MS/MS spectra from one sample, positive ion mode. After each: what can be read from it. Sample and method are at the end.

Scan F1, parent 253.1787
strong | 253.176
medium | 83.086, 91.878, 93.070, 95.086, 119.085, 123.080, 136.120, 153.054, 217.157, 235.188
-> Losses from the precursor: 2 H2O to 217.157. Fragments with one fitting formula: 119.085 C9H11+, 95.086 C7H11+, 93.070 C7H9+, 83.086 C6H11+. Observed at 35.7 min.

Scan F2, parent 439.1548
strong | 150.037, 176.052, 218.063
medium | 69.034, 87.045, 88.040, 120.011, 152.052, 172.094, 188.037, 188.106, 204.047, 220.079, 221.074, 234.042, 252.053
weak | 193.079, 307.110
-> Fragments with one fitting formula: 88.040 C3H6NO2+, 87.045 C4H7O2+. Observed at 37.5 min.

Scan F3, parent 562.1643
strong | 399.130, 474.145, 562.160 [C27H29N3NaO7S+ precursor]
medium | 371.136, 433.118 [C22H22N2NaO4S+], 459.133, 475.128, 520.152
weak | 152.031, 264.101, 307.114, 313.864, 377.148, 399.179, 406.119, 495.414, 500.902, 502.062
-> Ion C27H29N3NaO7S+, likely [M+Na]+ of C27H29N3O7S; structure open. Another ion of the same compound would help confirm this. Observed at 35.2 min.

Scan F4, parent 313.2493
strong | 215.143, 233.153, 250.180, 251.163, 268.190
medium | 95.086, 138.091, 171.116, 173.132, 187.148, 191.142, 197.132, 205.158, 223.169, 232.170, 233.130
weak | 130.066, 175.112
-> Losses from the precursor: C2H7N to 268.190. Fragments with one fitting formula: 95.086 C7H11+. Observed at 36.8 min.

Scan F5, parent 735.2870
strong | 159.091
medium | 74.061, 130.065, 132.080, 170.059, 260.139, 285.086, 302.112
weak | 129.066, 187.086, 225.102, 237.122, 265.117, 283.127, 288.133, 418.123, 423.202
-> Fragments with one fitting formula: 130.065 C9H8N+, 74.061 C3H8NO+. Observed at 34.9 min.

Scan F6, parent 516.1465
strong | 267.076 [C15H11N2O3+], 311.065 [C16H11N2O5+], 329.076 [C16H13N2O6+], 353.112
medium | 285.086 [C15H13N2O4+], 293.055 [C16H9N2O4+], 335.102 [C19H15N2O4+], 385.084, 393.089 [C21H17N2O4S+]
weak | 76.022, 118.032, 130.049, 148.042, 239.081, 283.069
-> Ion formula probably C24H26N3O8S+. Observed at 35.3 min.

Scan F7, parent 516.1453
strong | 69.034 [C4H5O+], 267.075 [C15H11N2O3+], 285.086 [C15H13N2O4+], 311.065 [C16H11N2O5+], 329.076 [C16H13N2O6+], 353.112
medium | 76.022 [C2H6NS+], 118.032 [C4H8NOS+], 144.047 [C6H10NOS+], 146.026 [C5H8NO2S+], 225.065 [C13H9N2O2+], 293.055 [C16H9N2O4+], 293.091 [C17H13N2O3+], 393.091 [C21H17N2O4S+]
weak | 148.042, 204.068, 269.053, 335.101 [C19H15N2O4+]
-> Ion formula probably C24H26N3O8S+. Observed at 37.2 min.

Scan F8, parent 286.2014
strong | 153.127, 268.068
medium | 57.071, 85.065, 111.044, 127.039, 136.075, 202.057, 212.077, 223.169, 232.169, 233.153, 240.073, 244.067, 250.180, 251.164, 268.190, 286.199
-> Ion formula probably C15H28NO4+. Some main peaks are unassigned, so the spectrum may be mixed. Observed at 36.3 min.

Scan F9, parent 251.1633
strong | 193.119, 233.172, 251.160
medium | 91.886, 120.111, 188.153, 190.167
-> Ion formula probably C15H23O3+. Possibly formed in the source. Observed at 35.6 min.

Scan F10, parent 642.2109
strong | 409.136, 410.143, 479.178, 642.207 [C29H37N3NaO10S+ precursor]
medium | 186.019, 391.126, 395.119, 461.167, 513.164 [C24H30N2NaO7S+], 624.197 [C29H35N3NaO9S+ loss of H2O]
weak | 369.144, 392.133, 495.158, 572.166, 600.197
-> Ion formula probably C29H37N3NaO10S+. Observed at 36.2 min.

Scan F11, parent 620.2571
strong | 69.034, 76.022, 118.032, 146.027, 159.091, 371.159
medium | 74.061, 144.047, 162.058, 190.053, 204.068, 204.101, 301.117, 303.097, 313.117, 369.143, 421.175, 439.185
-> Fragments with one fitting formula: 74.061 C3H8NO+. Observed at 35.3 min.

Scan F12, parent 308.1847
strong | 290.172 [C15H25NNaO3+ loss of H2O], 308.182 [C15H27NNaO4+ precursor]
medium | 150.037, 278.870
weak | 58.055, 79.055 [C6H7+], 83.073, 91.884, 187.186, 265.948
-> Ion C15H27NNaO4+, likely [M+Na]+ of C15H27NO4; structure open. Another ion of the same compound would help confirm this. Observed at 34.8 min.

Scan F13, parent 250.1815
strong | 250.179 [C15H24NO2+ precursor]
medium | 174.980, 183.913, 232.169 [C15H22NO+ loss of H2O]
-> Ion C15H24NO2+, likely [M+H]+ of C15H23NO2; structure open. Observed at 34.7 min.

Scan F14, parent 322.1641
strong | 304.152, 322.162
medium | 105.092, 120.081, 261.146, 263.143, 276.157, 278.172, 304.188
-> Losses from the precursor: H2O to 304.152, CO2 to 278.172, CH2O2 to 276.157. Fragments with one fitting formula: 120.081 C8H10N+. Formula candidates: C15H25NNaO5+, score 0.22. Observed at 34.6 min.

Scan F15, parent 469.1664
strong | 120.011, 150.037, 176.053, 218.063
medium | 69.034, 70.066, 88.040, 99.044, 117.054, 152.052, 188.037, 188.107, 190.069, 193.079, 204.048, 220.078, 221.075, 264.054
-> Fragments with one fitting formula: 117.054 C5H9O3+, 88.040 C3H6NO2+, 70.066 C4H8N+. Observed at 35.1 min.

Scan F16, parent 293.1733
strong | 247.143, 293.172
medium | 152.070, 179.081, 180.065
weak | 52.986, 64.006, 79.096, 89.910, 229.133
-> No confident match or formula. Observed at 36.0 min.

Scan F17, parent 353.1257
strong | 206.055 [C9H8N3O3+], 210.112, 307.118 [C17H15N4O2+ loss of CH2O2]
medium | 142.050 [C6H8NO3+], 178.061 [C8H8N3O2+], 289.107 [C17H13N4O+ loss of CH2O2 + H2O]
weak | 162.066, 353.124 [C18H17N4O4+ precursor]
-> Ion C18H17N4O4+, likely [M+H]+ of C18H16N4O4; structure open. Observed at 36.4 min.

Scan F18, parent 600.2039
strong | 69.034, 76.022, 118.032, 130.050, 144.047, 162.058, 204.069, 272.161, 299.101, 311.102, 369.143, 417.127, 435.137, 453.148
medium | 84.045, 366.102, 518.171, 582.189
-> Losses from the precursor: H2O to 582.189. Fragments with one fitting formula: 130.050 C5H8NO3+, 84.045 C4H6NO+. Possible markers: 84.045 (glutamate or glutamine fragment). Observed at 35.7 min.

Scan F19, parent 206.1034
strong | 73.029 [C3H5O2+], 160.096 [C7H14NO3+ loss of CH2O2]
medium | 88.076 [C4H10NO+], 114.091 [C6H12NO+ loss of C2H4O4], 206.102 [C8H16NO5+ precursor]
weak | 51.929
-> Ion C8H16NO5+, likely [M+H]+ of C8H15NO5; structure open. Class: Carboxylic acids and derivatives. Observed at 34.5 min.
Ranked candidates for C8H15NO5 [M+H]+: 12% O=COCCN(CCO)CCOC=O (in silico) | 88% not listed

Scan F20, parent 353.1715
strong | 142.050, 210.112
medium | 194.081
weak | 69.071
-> Formula candidates: C17H25N2O6+, score 0.22. Observed at 37.0 min.

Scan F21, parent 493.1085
strong | 186.019, 330.076, 493.106 [C20H26N2NaO7S2+ precursor]
medium | 140.998, 152.032 [C5H7NNaO3+], 210.089 [C12H13NNaO+], 218.063, 240.044, 364.064 [C15H19NNaO4S2+], 373.119, 403.074, 405.091, 451.097 [C18H24N2NaO6S2+ loss of C2H2O]
weak | 150.037 [C8H8NS+], 262.051, 315.058, 361.066, 447.101 [C19H24N2NaO5S2+ loss of CH2O2]
-> Ion C20H26N2NaO7S2+, likely [M+Na]+ of C20H26N2O7S2; structure open. Observed at 37.4 min.

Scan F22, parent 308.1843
strong | 290.172 [C15H25NNaO3+ loss of H2O], 308.182 [C15H27NNaO4+ precursor]
medium | 262.178 [C14H25NNaO2+ loss of CH2O2]
weak | 161.868
-> Ion formula probably C15H27NNaO4+. Observed at 36.7 min.

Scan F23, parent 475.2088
strong | 159.091 [C10H11N2+], 371.159 [C20H23N2O5+]
medium | 69.034 [C4H5O+], 70.066 [C4H8N+], 116.071 [C5H10NO2+], 146.063, 187.087 [C11H11N2O+], 204.101 [C12H14NO2+], 285.122 [C16H17N2O3+], 311.103, 313.119 [C17H17N2O4+], 326.136, 369.143 [C20H21N2O5+], 370.150 [C17H24NO8+], 387.153 [C20H23N2O6+ loss of C4H8O2], 413.165, 439.186 [C24H27N2O6+ loss of 2 H2O], 457.195 [C24H29N2O7+ loss of H2O]
-> Ion C24H31N2O8+, likely [M+H]+ of C24H30N2O8; structure open. Observed at 34.8 min.

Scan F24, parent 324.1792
strong | 306.167 [C15H25NNaO4+ loss of H2O], 324.177 [C15H27NNaO5+ precursor]
medium | 162.997, 211.814, 217.954, 278.172 [C14H25NNaO3+ loss of CH2O2], 280.189 [C14H27NNaO3+ loss of CO2]
weak | 130.063 [C7H9NNa+], 240.917
-> Ion formula probably C15H27NNaO5+. Observed at 36.5 min.

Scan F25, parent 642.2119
strong | 409.136, 410.143, 479.178, 642.207 [C29H37N3NaO10S+ precursor]
medium | 186.019, 391.127, 395.120, 461.169, 513.164 [C24H30N2NaO7S+], 624.198 [C29H35N3NaO9S+ loss of H2O]
weak | 289.156, 328.222, 392.135, 393.142, 495.158, 527.206, 554.193, 572.168
-> Ion formula probably C29H37N3NaO10S+. Observed at 35.4 min.

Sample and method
Sample origin: Streptomyces coelicolor
Mass spectrometer: Diones UltiMate 3000
Preparation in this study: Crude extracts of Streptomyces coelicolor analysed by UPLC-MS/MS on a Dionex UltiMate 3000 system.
Study: Streptomyces data August 2019
Accession: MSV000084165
